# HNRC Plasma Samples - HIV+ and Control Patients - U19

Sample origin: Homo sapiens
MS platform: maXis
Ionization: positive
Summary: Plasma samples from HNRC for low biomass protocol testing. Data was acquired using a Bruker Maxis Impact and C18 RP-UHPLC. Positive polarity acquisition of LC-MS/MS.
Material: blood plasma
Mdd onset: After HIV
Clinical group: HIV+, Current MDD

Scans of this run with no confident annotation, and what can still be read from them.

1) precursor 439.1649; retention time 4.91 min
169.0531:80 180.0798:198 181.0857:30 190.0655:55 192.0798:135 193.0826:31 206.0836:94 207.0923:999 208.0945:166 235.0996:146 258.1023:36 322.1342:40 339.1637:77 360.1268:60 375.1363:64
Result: [M+H]+ of C22H23ClN6O2; a weak lead is CC(O)CCc1nc(Cl)c(CO)n1Cc1ccc(-c2ccccc2-c2nn[nH]n2)cc1 or something close to it.
Structure candidates for C22H23ClN6O2 [M+H]+, most likely first: 0.41 CC(O)CCc1nc(Cl)c(CO)n1Cc1ccc(-c2ccccc2-c2nn[nH]n2)cc1; 0.06 CCCC(O)c1nc(Cl)c(CO)n1Cc1ccc(-c2ccccc2-c2nn[nH]n2)cc1; 0.53 not listed
Peak assignments: 235.0996 C13H16ClN2+; 207.0923 C14H11N2+; 192.0798 C8H15ClNO2+; 190.0655 C14H8N+; 180.0798 C7H15ClNO2+; 169.0531 C8H10ClN2+

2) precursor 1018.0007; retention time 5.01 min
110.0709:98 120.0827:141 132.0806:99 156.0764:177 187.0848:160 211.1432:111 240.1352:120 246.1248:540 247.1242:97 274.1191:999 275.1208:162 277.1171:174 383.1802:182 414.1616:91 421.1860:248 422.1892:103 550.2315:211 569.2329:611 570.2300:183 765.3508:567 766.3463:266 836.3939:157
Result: Fragments with one fitting formula: 156.0764 C6H10N3O2+, 132.0806 C9H10N+, 110.0709 C5H8N3+.

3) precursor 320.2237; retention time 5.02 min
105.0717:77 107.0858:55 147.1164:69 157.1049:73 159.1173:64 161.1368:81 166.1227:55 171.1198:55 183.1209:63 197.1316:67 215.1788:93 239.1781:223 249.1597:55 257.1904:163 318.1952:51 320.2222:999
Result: Fragments with one fitting formula: 166.1227 C10H16NO+, 159.1173 C12H15+, 107.0858 C8H11+.

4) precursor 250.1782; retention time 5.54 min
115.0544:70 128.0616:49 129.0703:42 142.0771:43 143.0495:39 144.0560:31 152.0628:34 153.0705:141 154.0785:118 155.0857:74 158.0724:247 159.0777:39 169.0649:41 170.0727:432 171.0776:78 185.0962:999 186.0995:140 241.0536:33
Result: Tentative composition C13H25NNaO2+. This ion alone may not settle the call. Much of the strong signal is not assigned to this ion.

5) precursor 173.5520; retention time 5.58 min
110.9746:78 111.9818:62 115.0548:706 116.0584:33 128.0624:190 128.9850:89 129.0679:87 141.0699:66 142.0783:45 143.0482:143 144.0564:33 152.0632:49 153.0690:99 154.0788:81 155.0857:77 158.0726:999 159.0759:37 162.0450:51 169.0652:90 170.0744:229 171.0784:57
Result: Unassigned.

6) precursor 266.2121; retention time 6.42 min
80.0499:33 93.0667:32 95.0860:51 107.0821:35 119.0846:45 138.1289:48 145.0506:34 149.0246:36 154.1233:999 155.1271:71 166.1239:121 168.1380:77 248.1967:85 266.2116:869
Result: Tentative composition C16H28NO2+. This spectrum alone may not be enough to confirm it.
Peak assignments: 266.2116 C16H28NO2+ (precursor); 168.1380 C10H18NO+ (C6H10O lost); 154.1233 C9H16NO+; 138.1289 C9H16N+; 95.0860 C7H11+

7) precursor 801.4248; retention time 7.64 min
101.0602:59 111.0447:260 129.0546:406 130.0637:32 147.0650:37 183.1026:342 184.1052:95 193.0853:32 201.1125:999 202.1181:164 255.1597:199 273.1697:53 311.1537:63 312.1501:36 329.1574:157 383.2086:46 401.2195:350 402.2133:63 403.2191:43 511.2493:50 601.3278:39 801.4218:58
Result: Tentative composition C40H65O16+.
Structure candidates, most likely first: 0.17 (AA-BD)2 cylic, O=C1CCCCC(=O)OCCCCOC(=O)CCCCC(=O)OCCCCO1 as [2M+H]+; 0.11 O=C1CCCCC(=O)OCCCCOC(=O)CCCCC(=O)OCCCCOC(=O)CCCCC(=O)OCCCCOC(=O)CCCCC(=O)OCCCCO1 as [M+H]+; 0.03 CC1COC(=O)CCCCC(=O)OCC(C)COC(=O)CCCCC(=O)OC1 as [2M+H]+ (in silico); 0.03 CC1OC(=O)CCCCC(=O)OC(C)C(C)OC(=O)CCCCC(=O)OC1C as [2M+H]+ (in silico); 0.66 not listed
Peak assignments: 801.4218 C40H65O16+ (precursor); 403.2191 C16H35O11+; 383.2086 C20H31O7+; 273.1697 C14H25O5+; 255.1597 C14H23O4+; 201.1125 C10H17O4+; 183.1026 C10H15O3+; 129.0546 C6H9O3+; 111.0447 C6H7O2+; 101.0602 C5H9O2+

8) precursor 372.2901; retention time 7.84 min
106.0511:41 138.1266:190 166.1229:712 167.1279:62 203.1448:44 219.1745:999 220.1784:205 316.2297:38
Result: Tentative composition C24H38NO2+.
Peak assignments: 219.1745 C15H23O+; 166.1229 C10H16NO+

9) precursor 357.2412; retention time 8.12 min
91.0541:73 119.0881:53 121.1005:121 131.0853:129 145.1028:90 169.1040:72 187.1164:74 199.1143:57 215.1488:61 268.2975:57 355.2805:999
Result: Tentative composition C23H33O3+. Possibly formed in the source. Much of the strong signal is not assigned to this ion.

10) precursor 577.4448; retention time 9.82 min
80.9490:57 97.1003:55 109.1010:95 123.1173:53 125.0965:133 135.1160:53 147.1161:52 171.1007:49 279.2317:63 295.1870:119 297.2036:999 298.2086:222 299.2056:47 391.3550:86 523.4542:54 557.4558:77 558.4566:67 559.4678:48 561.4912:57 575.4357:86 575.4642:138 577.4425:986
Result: Tentative composition C33H62NaO6+.
Peak assignments: 577.4425 C33H62NaO6+ (precursor); 391.3550 C24H48NaO2+; 297.2036 C15H30NaO4+; 279.2317 C18H31O2+; 147.1161 C11H15+; 125.0965 C8H13O+; 123.1173 C9H15+; 109.1010 C8H13+
